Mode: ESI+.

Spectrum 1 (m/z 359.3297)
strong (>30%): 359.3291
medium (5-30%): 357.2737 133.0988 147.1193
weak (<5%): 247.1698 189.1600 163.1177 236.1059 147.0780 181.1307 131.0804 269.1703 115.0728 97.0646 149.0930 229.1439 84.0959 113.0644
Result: By mass alone: 131.0804 C5H11N2O2+. Retention time: 9.0 min.

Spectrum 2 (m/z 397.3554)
strong (>30%): 397.3563 [C27H45N2+ precursor] 187.1220 [C12H15N2+]
medium (5-30%): 186.1133 185.1051 382.3334 [C26H42N2+•] 199.1214 [C13H15N2+ (C14H30 lost)] 188.1210 174.1168 172.1005 200.1255 181.0868 395.1980 161.1121 201.1308 146.0924
weak (<5%): 187.0701 202.1414 100.0721
Result: Best ion formula, uncertain: C27H45N2+. A better scan would help confirm this. (p = 0.73). Retention time: 9.6 min.

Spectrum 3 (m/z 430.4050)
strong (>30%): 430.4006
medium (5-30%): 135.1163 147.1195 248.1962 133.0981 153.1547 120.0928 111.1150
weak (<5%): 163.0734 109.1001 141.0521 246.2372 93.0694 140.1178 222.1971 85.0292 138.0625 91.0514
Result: By mass alone: 135.1163 C10H15+, 93.0694 C7H9+, 85.0292 C4H5O2+. Retention time: 9.5 min.

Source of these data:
Species: Homo sapiens
Instrument: maXis
Sample metadata: method: reverse phase C18, ESI positive, maXis II; material: feces; clinical group: healthy; extract: methanol-water (1:1)
Data set: twin study
